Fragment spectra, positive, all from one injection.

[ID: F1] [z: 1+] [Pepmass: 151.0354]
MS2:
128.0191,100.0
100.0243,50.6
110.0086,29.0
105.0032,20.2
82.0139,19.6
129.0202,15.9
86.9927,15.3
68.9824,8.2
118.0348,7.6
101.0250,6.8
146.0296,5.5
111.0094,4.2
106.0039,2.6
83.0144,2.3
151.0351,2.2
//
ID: Reads as magnesium adduct ion (MgC5H7N2O2+). Estimated probability 0.79. Retention time: 14 s.

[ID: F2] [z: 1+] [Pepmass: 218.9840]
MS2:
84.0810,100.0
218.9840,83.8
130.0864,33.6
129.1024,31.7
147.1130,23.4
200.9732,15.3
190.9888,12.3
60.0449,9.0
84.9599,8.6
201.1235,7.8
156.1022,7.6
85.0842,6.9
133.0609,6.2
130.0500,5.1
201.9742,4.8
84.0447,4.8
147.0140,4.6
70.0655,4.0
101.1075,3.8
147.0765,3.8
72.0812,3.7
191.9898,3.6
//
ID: Best ion formula, uncertain: C7H4N2NaO3S+. This spectrum alone may not be enough to confirm it. Much of the strong signal is not assigned to this ion. Retention time: 14 s.

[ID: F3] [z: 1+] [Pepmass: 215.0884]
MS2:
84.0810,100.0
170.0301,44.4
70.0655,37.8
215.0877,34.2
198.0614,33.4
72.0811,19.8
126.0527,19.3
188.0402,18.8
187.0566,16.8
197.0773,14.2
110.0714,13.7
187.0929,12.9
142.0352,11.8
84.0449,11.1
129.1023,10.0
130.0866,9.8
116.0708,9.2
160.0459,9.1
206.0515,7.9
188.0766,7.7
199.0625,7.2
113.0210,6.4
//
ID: Losses from the precursor: NH3 to 198.0614, H2O to 197.0773, C2H4 to 187.0566, C2H7N to 170.0301. Retention time: 15 s.

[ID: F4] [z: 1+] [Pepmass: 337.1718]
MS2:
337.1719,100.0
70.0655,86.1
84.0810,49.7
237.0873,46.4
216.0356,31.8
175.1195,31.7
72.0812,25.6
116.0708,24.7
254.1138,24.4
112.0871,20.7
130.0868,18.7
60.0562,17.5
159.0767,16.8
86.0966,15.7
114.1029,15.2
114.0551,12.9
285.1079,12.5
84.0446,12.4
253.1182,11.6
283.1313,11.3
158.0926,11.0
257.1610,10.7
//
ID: Best ion formula, uncertain: C12H25N4O7+. Estimated probability 0.70. Retention time: 16 s.
Assigned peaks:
m/z 70.0655 C4H8N+
m/z 72.0812 C4H10N+
m/z 84.0446 C4H6NO+
m/z 84.0810 C5H10N+
m/z 86.0966 C5H12N+
m/z 112.0871 C5H10N3+
m/z 114.0551 C5H8NO2+
m/z 114.1029 C5H12N3+
m/z 116.0708 C5H10NO2+
m/z 130.0868 C6H12NO2+
m/z 158.0926 C6H12N3O2+
m/z 159.0767 C6H11N2O3+
m/z 175.1195 C6H15N4O2+
m/z 237.0873 C11H13N2O4+
m/z 254.1138 C11H16N3O4+ (CH9NO3 lost)
m/z 257.1610 C11H21N4O3+ (CH4O4 lost)
m/z 337.1719 C12H25N4O7+ (precursor)
Structure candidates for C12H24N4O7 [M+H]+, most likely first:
NC(N)=NCCCC(NCC(=O)C(O)C(O)C(O)CO)C(=O)O 7%
N2-Fructopyranosylarginine, N=C(N)NCCCC(NCC1(O)OCC(O)C(O)C1O)C(=O)O 7%
something else 86%

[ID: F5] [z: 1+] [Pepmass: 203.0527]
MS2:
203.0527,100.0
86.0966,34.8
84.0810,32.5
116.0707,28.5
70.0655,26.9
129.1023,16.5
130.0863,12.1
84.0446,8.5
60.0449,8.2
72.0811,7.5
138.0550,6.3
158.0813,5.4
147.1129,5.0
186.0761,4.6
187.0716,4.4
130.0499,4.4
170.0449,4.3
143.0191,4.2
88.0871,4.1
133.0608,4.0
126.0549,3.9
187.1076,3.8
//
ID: Small ions: 130.0499 C5H8NO3+, 84.0446 C4H6NO+, 60.0449 C2H6NO+. Retention time: 16 s.

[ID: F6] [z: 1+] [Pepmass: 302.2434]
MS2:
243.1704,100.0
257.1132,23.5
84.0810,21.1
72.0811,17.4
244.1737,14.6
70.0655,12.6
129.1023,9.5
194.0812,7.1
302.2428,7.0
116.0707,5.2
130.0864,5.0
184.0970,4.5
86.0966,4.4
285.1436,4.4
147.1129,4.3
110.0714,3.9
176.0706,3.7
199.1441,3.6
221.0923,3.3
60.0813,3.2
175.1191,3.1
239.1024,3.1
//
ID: Best ion formula, uncertain: C15H32N3O3+. This scan alone may not settle the call. Estimated probability 0.76. Retention time: 16 s.
Assigned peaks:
m/z 70.0655 C4H8N+
m/z 72.0811 C4H10N+
m/z 84.0810 C5H10N+
m/z 86.0966 C5H12N+
m/z 116.0707 C5H10NO2+
m/z 130.0864 C6H12NO2+
m/z 147.1129 C6H15N2O2+
m/z 243.1704 C12H23N2O3+ (C3H9N lost)
m/z 302.2428 C15H32N3O3+ (precursor)

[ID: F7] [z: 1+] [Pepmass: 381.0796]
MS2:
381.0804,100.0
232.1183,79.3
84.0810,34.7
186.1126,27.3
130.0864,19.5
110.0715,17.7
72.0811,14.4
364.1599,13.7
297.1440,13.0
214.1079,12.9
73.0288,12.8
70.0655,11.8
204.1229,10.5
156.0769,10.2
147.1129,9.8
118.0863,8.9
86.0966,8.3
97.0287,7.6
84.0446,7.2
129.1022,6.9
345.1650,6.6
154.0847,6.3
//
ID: Small ions: 156.0769 C6H10N3O2+, 147.1129 C6H15N2O2+, 130.0864 C6H12NO2+, 118.0863 C5H12NO2+, 97.0287 C5H5O2+, 86.0966 C5H12N+, 84.0810 C5H10N+, 84.0446 C4H6NO+, 73.0288 C3H5O2+, 72.0811 C4H10N+, 70.0655 C4H8N+. Retention time: 17 s.

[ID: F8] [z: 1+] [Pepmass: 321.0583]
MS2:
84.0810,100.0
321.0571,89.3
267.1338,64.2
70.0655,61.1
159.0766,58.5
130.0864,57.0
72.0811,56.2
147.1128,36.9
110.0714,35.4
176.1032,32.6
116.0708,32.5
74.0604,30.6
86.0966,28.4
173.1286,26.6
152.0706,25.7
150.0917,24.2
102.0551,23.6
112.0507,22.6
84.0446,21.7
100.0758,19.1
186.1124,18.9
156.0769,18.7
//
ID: Small ions: 159.0766 C6H11N2O3+, 156.0769 C6H10N3O2+, 130.0864 C6H12NO2+, 116.0708 C5H10NO2+, 112.0507 C4H6N3O+, 110.0714 C5H8N3+, 102.0551 C4H8NO2+, 100.0758 C5H10NO+, 86.0966 C5H12N+, 84.0810 C5H10N+, 84.0446 C4H6NO+, 74.0604 C3H8NO+, 72.0811 C4H10N+, 70.0655 C4H8N+. Retention time: 17 s.

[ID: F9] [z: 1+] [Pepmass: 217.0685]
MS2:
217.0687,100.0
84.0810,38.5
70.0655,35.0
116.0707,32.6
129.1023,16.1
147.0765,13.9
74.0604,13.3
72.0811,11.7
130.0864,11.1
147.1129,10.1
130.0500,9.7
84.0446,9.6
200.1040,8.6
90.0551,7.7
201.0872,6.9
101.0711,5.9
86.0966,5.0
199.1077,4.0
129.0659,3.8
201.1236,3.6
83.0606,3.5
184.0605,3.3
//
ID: Small ions: 147.0765 C5H11N2O3+, 101.0711 C4H9N2O+, 84.0446 C4H6NO+, 83.0606 C4H7N2+, 74.0604 C3H8NO+, 70.0655 C4H8N+. Retention time: 17 s.

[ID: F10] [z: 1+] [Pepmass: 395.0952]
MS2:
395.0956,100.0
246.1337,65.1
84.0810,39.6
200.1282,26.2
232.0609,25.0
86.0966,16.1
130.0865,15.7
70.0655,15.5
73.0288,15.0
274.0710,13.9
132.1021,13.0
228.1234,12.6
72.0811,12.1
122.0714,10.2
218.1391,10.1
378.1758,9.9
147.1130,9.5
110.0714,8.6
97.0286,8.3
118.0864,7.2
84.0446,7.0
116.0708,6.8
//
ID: Small ions: 147.1130 C6H15N2O2+, 132.1021 C6H14NO2+, 130.0865 C6H12NO2+, 122.0714 C6H8N3+, 118.0864 C5H12NO2+, 116.0708 C5H10NO2+, 110.0714 C5H8N3+, 97.0286 C5H5O2+, 86.0966 C5H12N+, 84.0810 C5H10N+, 84.0446 C4H6NO+, 73.0288 C3H5O2+, 72.0811 C4H10N+, 70.0655 C4H8N+. Retention time: 17 s.

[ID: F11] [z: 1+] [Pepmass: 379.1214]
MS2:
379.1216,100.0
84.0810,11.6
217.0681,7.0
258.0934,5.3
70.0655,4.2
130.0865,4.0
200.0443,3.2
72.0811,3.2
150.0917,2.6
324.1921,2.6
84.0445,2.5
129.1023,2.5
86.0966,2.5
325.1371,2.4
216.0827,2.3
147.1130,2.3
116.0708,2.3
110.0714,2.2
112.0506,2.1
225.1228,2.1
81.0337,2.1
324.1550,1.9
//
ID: Losses from the precursor: C6H10O5 to 217.0681. Small ions: 150.0917 C9H12NO+, 147.1130 C6H15N2O2+, 130.0865 C6H12NO2+, 116.0708 C5H10NO2+, 112.0506 C4H6N3O+, 110.0714 C5H8N3+, 86.0966 C5H12N+, 84.0810 C5H10N+, 84.0445 C4H6NO+, 81.0337 C5H5O+, 72.0811 C4H10N+, 70.0655 C4H8N+. Retention time: 18 s.

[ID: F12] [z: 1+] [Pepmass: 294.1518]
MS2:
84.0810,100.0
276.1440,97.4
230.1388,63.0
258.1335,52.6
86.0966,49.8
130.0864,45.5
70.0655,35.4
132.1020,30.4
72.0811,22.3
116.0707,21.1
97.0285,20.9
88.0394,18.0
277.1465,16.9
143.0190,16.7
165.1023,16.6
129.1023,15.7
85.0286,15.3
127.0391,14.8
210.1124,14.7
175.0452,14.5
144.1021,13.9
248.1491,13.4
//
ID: Small ions: 144.1021 C7H14NO2+, 130.0864 C6H12NO2+, 116.0707 C5H10NO2+, 97.0285 C5H5O2+, 88.0394 C3H6NO2+, 86.0966 C5H12N+, 85.0286 C4H5O2+, 84.0810 C5H10N+, 72.0811 C4H10N+, 70.0655 C4H8N+. Retention time: 18 s.

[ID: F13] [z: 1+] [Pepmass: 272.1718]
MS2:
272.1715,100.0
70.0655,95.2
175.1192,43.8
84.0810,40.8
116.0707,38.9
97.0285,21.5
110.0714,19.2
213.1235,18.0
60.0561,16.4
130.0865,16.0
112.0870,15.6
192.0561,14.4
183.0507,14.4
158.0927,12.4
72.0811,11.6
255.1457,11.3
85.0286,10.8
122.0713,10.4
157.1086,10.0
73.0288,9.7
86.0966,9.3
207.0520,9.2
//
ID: [M+H]+ of C11H21N5O3; a weak lead is Prolylarginine, N=C(N)NCCCC(NC(=O)C1CCCN1)C(=O)O or something close to it. Likely class: Carboxylic acids and derivatives. Estimated probability 0.50. Retention time: 18 s.
Assigned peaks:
m/z 70.0655 C4H8N+
m/z 72.0811 C4H10N+
m/z 73.0288 C3H5O2+
m/z 84.0810 C5H10N+
m/z 85.0286 C4H5O2+
m/z 86.0966 C5H12N+
m/z 97.0285 C5H5O2+
m/z 110.0714 C5H8N3+
m/z 112.0870 C5H10N3+
m/z 116.0707 C5H10NO2+
m/z 122.0713 C6H8N3+
m/z 130.0865 C6H12NO2+
m/z 157.1086 C6H13N4O+
m/z 158.0927 C6H12N3O2+
m/z 175.1192 C6H15N4O2+ (C5H7NO lost)
m/z 213.1235 C10H17N2O3+ (CH5N3 lost)
m/z 255.1457 C11H19N4O3+ (NH3 lost)
m/z 272.1715 C11H22N5O3+ (precursor)
Structure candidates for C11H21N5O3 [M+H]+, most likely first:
NC(N)=NCCCC(N)C(=O)N1CCCC1C(=O)O 10%
Prolylarginine, N=C(N)NCCCC(NC(=O)C1CCCN1)C(=O)O 4%
something else 86%

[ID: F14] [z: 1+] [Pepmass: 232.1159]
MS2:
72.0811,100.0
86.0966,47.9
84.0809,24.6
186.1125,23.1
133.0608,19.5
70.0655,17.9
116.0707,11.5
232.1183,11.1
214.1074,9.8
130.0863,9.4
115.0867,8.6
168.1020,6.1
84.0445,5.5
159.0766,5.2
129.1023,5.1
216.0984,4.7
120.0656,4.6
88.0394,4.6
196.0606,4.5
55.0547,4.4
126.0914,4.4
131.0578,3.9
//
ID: Tentative formulas, best first: C14H18NS+, score 0.25. Small ions: 159.0766 C6H11N2O3+, 115.0867 C5H11N2O+, 86.0966 C5H12N+, 72.0811 C4H10N+, 70.0655 C4H8N+. Retention time: 19 s.

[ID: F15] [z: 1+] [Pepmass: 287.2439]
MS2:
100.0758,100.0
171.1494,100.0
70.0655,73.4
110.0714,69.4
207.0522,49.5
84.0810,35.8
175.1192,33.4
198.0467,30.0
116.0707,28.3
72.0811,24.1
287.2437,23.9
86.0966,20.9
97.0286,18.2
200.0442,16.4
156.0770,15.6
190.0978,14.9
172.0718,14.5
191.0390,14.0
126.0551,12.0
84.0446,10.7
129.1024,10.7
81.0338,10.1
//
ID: Best ion formula, uncertain: C14H31N4O2+. Estimated probability 0.58. Retention time: 19 s.
Assigned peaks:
m/z 70.0655 C4H8N+
m/z 72.0811 C4H10N+
m/z 81.0338 C5H5O+
m/z 84.0446 C4H6NO+
m/z 84.0810 C5H10N+
m/z 86.0966 C5H12N+
m/z 97.0286 C5H5O2+
m/z 100.0758 C5H10NO+
m/z 110.0714 C5H8N3+
m/z 116.0707 C5H10NO2+
m/z 126.0551 C6H8NO2+
m/z 156.0770 C6H10N3O2+
m/z 171.1494 C9H19N2O+
m/z 175.1192 C6H15N4O2+
m/z 287.2437 C14H31N4O2+ (precursor)
Structure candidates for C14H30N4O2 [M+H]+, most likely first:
N1,N12-Diacetylspermine, CC(=O)NCCCNCCCCNCCCNC(C)=O 39%
upenazime, CC(=NO)C(C)(C)NCCCCNC(C)(C)C(C)=NO 3%
something else 58%

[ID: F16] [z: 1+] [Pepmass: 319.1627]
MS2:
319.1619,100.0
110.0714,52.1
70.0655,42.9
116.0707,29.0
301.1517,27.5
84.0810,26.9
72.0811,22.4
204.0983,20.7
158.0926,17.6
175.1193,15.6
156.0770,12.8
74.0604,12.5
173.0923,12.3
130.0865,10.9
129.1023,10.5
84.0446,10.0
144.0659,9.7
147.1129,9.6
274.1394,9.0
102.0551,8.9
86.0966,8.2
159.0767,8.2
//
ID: Likely formula C12H22N4O6 ([M+H]+, ion C12H23N4O6+). Estimated probability 0.71. Retention time: 19 s.
Assigned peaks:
m/z 70.0655 C4H8N+
m/z 72.0811 C4H10N+
m/z 74.0604 C3H8NO+
m/z 84.0446 C4H6NO+
m/z 84.0810 C5H10N+
m/z 86.0966 C5H12N+
m/z 102.0551 C4H8NO2+
m/z 110.0714 C5H8N3+
m/z 116.0707 C5H10NO2+
m/z 130.0865 C6H12NO2+
m/z 144.0659 C6H10NO3+
m/z 147.1129 C6H15N2O2+
m/z 156.0770 C6H10N3O2+
m/z 158.0926 C6H12N3O2+
m/z 159.0767 C6H11N2O3+
m/z 173.0923 C7H13N2O3+
m/z 175.1193 C6H15N4O2+
m/z 204.0983 C7H14N3O4+
m/z 274.1394 C11H20N3O5+ (CH3NO lost)
m/z 301.1517 C12H21N4O5+ (H2O lost)
m/z 319.1619 C12H23N4O6+ (precursor)

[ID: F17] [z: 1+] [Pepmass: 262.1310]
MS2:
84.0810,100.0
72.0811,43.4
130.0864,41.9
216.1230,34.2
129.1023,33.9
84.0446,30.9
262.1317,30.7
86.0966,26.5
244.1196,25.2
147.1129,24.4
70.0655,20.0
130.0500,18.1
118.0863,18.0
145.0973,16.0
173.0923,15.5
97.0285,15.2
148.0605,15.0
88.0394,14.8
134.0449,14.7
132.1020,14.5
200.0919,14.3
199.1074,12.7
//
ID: Losses from the precursor: H2O to 244.1196. Small ions: 147.1129 C6H15N2O2+, 145.0973 C6H13N2O2+, 130.0864 C6H12NO2+, 118.0863 C5H12NO2+, 97.0285 C5H5O2+, 88.0394 C3H6NO2+, 86.0966 C5H12N+, 84.0810 C5H10N+, 84.0446 C4H6NO+, 72.0811 C4H10N+, 70.0655 C4H8N+. Retention time: 19 s.

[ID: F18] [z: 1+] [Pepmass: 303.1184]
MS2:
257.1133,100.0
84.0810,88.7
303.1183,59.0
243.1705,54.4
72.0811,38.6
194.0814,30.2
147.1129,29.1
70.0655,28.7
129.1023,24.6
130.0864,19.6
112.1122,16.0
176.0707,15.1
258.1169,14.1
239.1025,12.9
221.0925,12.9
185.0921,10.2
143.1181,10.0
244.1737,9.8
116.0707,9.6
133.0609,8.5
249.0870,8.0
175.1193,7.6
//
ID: Likely formula C12H18N2O7 ([M+H]+, ion C12H19N2O7+). Likely class: Carboxylic acids and derivatives. Estimated probability 0.83. Retention time: 20 s.
Assigned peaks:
m/z 70.0655 C4H8N+
m/z 72.0811 C4H10N+
m/z 84.0810 C5H10N+
m/z 112.1122 C7H14N+
m/z 116.0707 C5H10NO2+
m/z 130.0864 C6H12NO2+
m/z 133.0609 C4H9N2O3+
m/z 143.1181 C7H15N2O+
m/z 147.1129 C6H15N2O2+
m/z 176.0707 C10H10NO2+
m/z 185.0921 C8H13N2O3+
m/z 194.0814 C10H12NO3+
m/z 221.0925 C11H13N2O3+ (CH6O4 lost)
m/z 239.1025 C11H15N2O4+ (CH2O2 + H2O lost)
m/z 249.0870 C12H13N2O4+ (3 H2O lost)
m/z 257.1133 C11H17N2O5+ (CH2O2 lost)
m/z 303.1183 C12H19N2O7+ (precursor)

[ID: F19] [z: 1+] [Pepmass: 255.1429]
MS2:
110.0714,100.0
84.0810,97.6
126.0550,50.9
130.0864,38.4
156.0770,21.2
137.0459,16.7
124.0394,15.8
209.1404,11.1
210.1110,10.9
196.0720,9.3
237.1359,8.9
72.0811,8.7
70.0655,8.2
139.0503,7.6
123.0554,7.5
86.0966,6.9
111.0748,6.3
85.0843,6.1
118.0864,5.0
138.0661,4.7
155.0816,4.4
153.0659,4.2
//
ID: Tentative formulas, best first: C9H20N4NaO3+, score 0.10. Small ions: 86.0966 C5H12N+, 84.0810 C5H10N+, 72.0811 C4H10N+, 70.0655 C4H8N+. Retention time: 20 s.

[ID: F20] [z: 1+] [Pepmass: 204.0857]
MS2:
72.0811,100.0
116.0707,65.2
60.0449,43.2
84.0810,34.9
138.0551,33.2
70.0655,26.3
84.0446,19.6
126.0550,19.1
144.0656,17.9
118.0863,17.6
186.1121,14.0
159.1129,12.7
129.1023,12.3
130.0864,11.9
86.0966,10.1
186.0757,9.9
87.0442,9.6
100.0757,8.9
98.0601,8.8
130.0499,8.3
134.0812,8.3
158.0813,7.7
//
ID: Likely formula C8H13NO5 ([M+H]+, ion C8H14NO5+). Likely class: Carboxylic acids and derivatives. Estimated probability 0.75. Retention time: 20 s.
Assigned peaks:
m/z 60.0449 C2H6NO+
m/z 70.0655 C4H8N+
m/z 72.0811 C4H10N+
m/z 84.0446 C4H6NO+
m/z 84.0810 C5H10N+
m/z 86.0966 C5H12N+
m/z 87.0442 C4H7O2+
m/z 98.0601 C5H8NO+
m/z 100.0757 C5H10NO+
m/z 116.0707 C5H10NO2+ (C3H4O3 lost)
m/z 118.0863 C5H12NO2+ (C3H2O3 lost)
m/z 126.0550 C6H8NO2+ (C2H6O3 lost)
m/z 130.0499 C5H8NO3+ (C3H6O2 lost)
m/z 130.0864 C6H12NO2+ (C2H2O3 lost)
m/z 134.0812 C5H12NO3+ (C3H2O2 lost)
m/z 138.0551 C7H8NO2+ (CH6O3 lost)
m/z 144.0656 C6H10NO3+ (C2H4O2 lost)
m/z 158.0813 C7H12NO3+ (CH2O2 lost)
m/z 186.0757 C8H12NO4+ (H2O lost)

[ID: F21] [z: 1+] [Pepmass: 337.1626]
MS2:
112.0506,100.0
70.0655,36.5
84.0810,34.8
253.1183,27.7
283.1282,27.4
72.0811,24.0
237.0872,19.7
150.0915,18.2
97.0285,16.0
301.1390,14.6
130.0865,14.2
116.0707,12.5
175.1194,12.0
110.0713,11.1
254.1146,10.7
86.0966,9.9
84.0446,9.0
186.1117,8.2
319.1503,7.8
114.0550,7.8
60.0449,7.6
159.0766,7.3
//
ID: Best ion formula, uncertain: C13H25N2O8+. This spectrum alone may not be enough to confirm it. Estimated probability 0.60. Retention time: 21 s.
Assigned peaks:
m/z 60.0449 C2H6NO+
m/z 70.0655 C4H8N+
m/z 72.0811 C4H10N+
m/z 84.0446 C4H6NO+
m/z 84.0810 C5H10N+
m/z 86.0966 C5H12N+
m/z 97.0285 C5H5O2+
m/z 116.0707 C5H10NO2+
m/z 130.0865 C6H12NO2+
m/z 150.0915 C9H12NO+
m/z 159.0766 C6H11N2O3+
m/z 186.1117 C9H16NO3+
m/z 237.0872 C11H13N2O4+
m/z 253.1183 C12H17N2O4+ (CH8O4 lost)
m/z 283.1282 C13H19N2O5+ (3 H2O lost)
m/z 301.1390 C13H21N2O6+ (2 H2O lost)
m/z 319.1503 C13H23N2O7+ (H2O lost)

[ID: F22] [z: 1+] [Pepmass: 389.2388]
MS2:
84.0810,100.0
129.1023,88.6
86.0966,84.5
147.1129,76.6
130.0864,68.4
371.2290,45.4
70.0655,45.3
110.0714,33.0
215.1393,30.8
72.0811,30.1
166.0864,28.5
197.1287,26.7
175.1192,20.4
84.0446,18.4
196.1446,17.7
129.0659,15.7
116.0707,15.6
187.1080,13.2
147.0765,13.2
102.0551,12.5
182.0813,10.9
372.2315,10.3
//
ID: [M+H]+ of C17H32N4O6; a weak lead is glutamylleucyllysine, CC(C)CC(NC(=O)C(N)CCC(=O)O)C(=O)NC(CCCCN)C(=O)O or something close to it. Estimated probability 0.52. Retention time: 21 s.
Assigned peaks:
m/z 70.0655 C4H8N+
m/z 72.0811 C4H10N+
m/z 84.0446 C4H6NO+
m/z 84.0810 C5H10N+
m/z 86.0966 C5H12N+
m/z 102.0551 C4H8NO2+
m/z 110.0714 C5H8N3+
m/z 116.0707 C5H10NO2+
m/z 129.0659 C5H9N2O2+
m/z 130.0864 C6H12NO2+
m/z 147.0765 C5H11N2O3+
m/z 147.1129 C6H15N2O2+
m/z 166.0864 C9H12NO2+
m/z 175.1192 C6H15N4O2+
m/z 182.0813 C9H12NO3+
m/z 187.1080 C8H15N2O3+
m/z 196.1446 C10H18N3O+
m/z 197.1287 C10H17N2O2+
m/z 215.1393 C10H19N2O3+
m/z 371.2290 C17H31N4O5+ (H2O lost)
Structure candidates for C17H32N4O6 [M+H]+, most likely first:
glutamylleucyllysine, CC(C)CC(NC(=O)C(N)CCC(=O)O)C(=O)NC(CCCCN)C(=O)O 21%
leucylglutamyllysine, CC(C)CC(N)C(=O)NC(CCC(=O)O)C(=O)NC(CCCCN)C(=O)O 9%
glutamylisoleucyllysine, CCC(C)C(NC(=O)C(N)CCC(=O)O)C(=O)NC(CCCCN)C(=O)O 6%
IEK, CCC(C)C(N)C(=O)NC(CCC(=O)O)C(=O)NC(CCCCN)C(=O)O 4%
something else 60%

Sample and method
Species: Mus musculus
Instrument: Q Exactive
Preparation in this study: Fecal extracts; Kinetex C18 UHPLC, 9 min gradient water/acetonitrile with 0.1% formic acid; Q Exactive positive mode data-dependent MS/MS, MS1 150-1500 m/z.
Sample: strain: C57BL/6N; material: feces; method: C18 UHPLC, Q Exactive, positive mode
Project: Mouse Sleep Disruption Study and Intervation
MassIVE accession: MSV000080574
